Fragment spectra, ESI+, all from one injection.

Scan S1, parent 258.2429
57.0707[237] "C4H9+", 58.0656[106] "C3H8N+", 62.0608[187] "C2H8NO+",
71.0433[47], 71.0862[192] "C5H11+", 72.0451[146] "C3H6NO+",
75.9144[42], 80.9480[65], 82.9457[49],
85.1017[61] "C6H13+", 105.9237[42], 114.0913[198] "C6H12NO+",
174.9723[303], 212.2372[77] "C14H30N+", 220.2215[113],
230.2241[61], 230.2483[1000] "C14H32NO+", 240.2322[398] "C15H30NO+",
258.2426[516] "precursor"
ID: Likely formula C15H31NO2 ([M+H]+, ion C15H32NO2+). Retention time: 10.0 min.
Structure candidates for C15H31NO2 [M+H]+, most likely first: 20% CCCCCCCCCCCCN(C=O)CCO (in silico); 80% none of these

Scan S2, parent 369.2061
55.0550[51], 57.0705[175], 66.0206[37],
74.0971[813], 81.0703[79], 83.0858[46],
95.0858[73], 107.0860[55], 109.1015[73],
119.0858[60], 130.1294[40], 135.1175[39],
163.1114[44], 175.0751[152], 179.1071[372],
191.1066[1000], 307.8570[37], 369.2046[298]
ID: Low-mass fragments fit 119.0858 C9H11+, 109.1015 C8H13+, 107.0860 C8H11+, 95.0858 C7H11+, 81.0703 C6H9+, 74.0971 C4H12N+, 57.0705 C4H9+. Retention time: 10.0 min.

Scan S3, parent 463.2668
51.0734[36], 57.0706[43] "C4H9+", 74.0970[194] "C4H12N+",
301.1233[52], 303.3000[47], 303.3369[67],
309.2770[42], 405.2620[71] "C20H33N6O3+", 463.2666[1000] "precursor"
ID: Tentatively Admilparant, CCCN(C)C(=O)OCc1c(-c2ccc(OC3CCCC(C(=O)O)C3)c(C)n2)nnn1C (C22H31N5O5, [M+NH4]+). Retention time: 10.1 min.
Structure candidates for C22H31N5O5 [M+NH4]+, most likely first: 52% Admilparant, CCCN(C)C(=O)OCc1c(-c2ccc(OC3CCCC(C(=O)O)C3)c(C)n2)nnn1C; 48% none of these

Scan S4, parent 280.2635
55.0550[366] "C4H7+", 57.0705[333] "C4H9+", 67.0549[555] "C5H7+",
69.0705[786] "C5H9+", 81.0704[1000] "C6H9+", 83.0861[640] "C6H11+",
93.0704[245] "C7H9+", 95.0861[982] "C7H11+", 97.1016[462] "C7H13+",
107.0858[211] "C8H11+", 109.1015[605] "C8H13+", 121.1015[288] "C9H13+",
123.1168[269] "C9H15+", 133.1012[296] "C10H13+", 135.1171[183] "C10H15+",
147.1165[245] "C11H15+", 149.1324[183] "C11H17+", 161.1325[189],
217.9417[180], 245.2268[405] "C18H29+", 263.2374[312] "C18H31O+",
280.2632[223] "precursor"
ID: Tentatively the lipid FA 18:2 amide (C18H33NO, [M+H]+). Retention time: 10.1 min.

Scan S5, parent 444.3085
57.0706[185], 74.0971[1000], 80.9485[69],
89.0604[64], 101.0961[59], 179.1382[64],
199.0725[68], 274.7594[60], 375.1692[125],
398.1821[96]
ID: Low-mass fragments fit 101.0961 C6H13O+, 89.0604 C4H9O2+, 74.0971 C4H12N+. Retention time: 10.1 min.

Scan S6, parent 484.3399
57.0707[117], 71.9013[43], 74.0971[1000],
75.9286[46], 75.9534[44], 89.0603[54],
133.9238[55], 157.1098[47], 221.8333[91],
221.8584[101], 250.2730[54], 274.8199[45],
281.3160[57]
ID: Low-mass fragments fit 89.0603 C4H9O2+, 74.0971 C4H12N+. Formula candidates: C23H51NO7P+ (score 0.18, explains 31%). Retention time: 10.1 min.

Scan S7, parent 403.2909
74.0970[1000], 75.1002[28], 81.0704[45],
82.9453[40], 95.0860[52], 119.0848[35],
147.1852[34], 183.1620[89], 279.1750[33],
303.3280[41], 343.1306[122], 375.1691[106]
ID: Low-mass fragments fit 95.0860 C7H11+, 74.0970 C4H12N+. Retention time: 10.1 min.

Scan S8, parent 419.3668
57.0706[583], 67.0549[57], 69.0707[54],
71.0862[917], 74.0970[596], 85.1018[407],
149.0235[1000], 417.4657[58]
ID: Low-mass fragments fit 149.0235 C8H5O3+, 85.1018 C6H13+, 74.0970 C4H12N+, 71.0862 C5H11+, 67.0549 C5H7+. Commonly read as 149.0235 (phthalate), though other structures fit. Retention time: 10.1 min.

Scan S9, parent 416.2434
57.0706[117] "C4H9+", 74.0971[1000] "C4H12N+", 219.8490[53],
219.8706[155], 303.3446[54]
ID: Ion formula probably C24H34NO5+. This scan alone may not settle the call. Retention time: 10.2 min.

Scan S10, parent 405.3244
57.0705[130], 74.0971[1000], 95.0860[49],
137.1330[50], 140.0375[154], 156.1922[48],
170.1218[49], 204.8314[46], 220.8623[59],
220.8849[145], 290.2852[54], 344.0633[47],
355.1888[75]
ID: Low-mass fragments fit 74.0971 C4H12N+, 57.0705 C4H9+. Retention time: 10.2 min.

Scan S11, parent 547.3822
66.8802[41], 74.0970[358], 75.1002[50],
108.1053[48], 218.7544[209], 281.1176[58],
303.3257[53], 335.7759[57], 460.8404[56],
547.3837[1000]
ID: Ion formula probably C27H56NaO9+. This ion alone may not settle the call. Retention time: 10.2 min.

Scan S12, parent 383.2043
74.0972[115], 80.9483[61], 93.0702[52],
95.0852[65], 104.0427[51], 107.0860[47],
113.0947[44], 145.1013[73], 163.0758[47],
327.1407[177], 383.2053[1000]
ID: Ion formula probably C18H32NaO7+. This scan alone may not settle the call. Retention time: 10.2 min.

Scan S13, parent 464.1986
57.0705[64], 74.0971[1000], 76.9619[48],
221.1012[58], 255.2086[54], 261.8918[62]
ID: Low-mass fragments fit 74.0971 C4H12N+, 57.0705 C4H9+. Retention time: 10.2 min.

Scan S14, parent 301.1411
69.0705[92] "C5H9+", 81.0703[95] "C6H9+", 93.0701[113] "C7H9+",
95.0859[89] "C7H11+", 109.1016[110] "C8H13+", 119.0858[115] "C9H11+",
121.1015[94] "C9H13+", 133.1007[96], 145.1014[81] "C11H13+",
157.1009[83] "C12H13+", 171.1163[96], 173.0608[95] "C11H9O2+",
175.1477[171], 199.1485[129] "C15H19+", 222.0163[123],
241.1579[105], 241.1958[82], 245.0797[86] "C12H14NaO4+",
269.1535[132], 283.1695[83], 283.2054[133],
301.1404[1000] "precursor"
ID: Likely formula C16H22O4 ([M+Na]+, ion C16H22NaO4+). This scan alone may not settle the call. Retention time: 10.2 min.
Structure candidates for C16H22O4 [M+Na]+, most likely first: 17% Dibutyl terephthalate, CCCCOC(=O)c1ccc(C(=O)OCCCC)cc1; 83% none of these

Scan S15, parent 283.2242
57.0706[178] "C4H9+", 67.0549[115] "C5H7+", 69.0704[171] "C5H9+",
71.0863[72] "C5H11+", 79.0547[74] "C6H7+", 81.0704[126] "C6H9+",
83.0861[166] "C6H11+", 89.0603[78], 93.0704[97] "C7H9+",
95.0860[142] "C7H11+", 97.1018[79] "C7H13+", 107.0858[80] "C8H11+",
109.1016[60] "C8H13+", 119.0860[62], 121.1014[76] "C9H13+",
135.1173[86] "C10H15+", 195.1162[58], 209.1328[57],
221.1812[94], 223.1478[78], 237.1628[57],
283.2253[1000] "precursor"
ID: [M+Na]+ of C15H32O3; a weak lead is 2-(2-undecoxyethoxy)ethanol, CCCCCCCCCCCOCCOCCO or something close to it. This ion alone may not settle the call. Retention time: 10.3 min.

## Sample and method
Source given for the study: environmental samples
Instrument: Q Exactive HF
Preparation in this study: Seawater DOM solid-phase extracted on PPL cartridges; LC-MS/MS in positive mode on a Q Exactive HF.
Method: LC-MS/MS positive mode, Q Exactive HF
Extract: PPL solid-phase extraction
Material: seawater dissolved organic matter
Setting: ocean cast 43
Dataset: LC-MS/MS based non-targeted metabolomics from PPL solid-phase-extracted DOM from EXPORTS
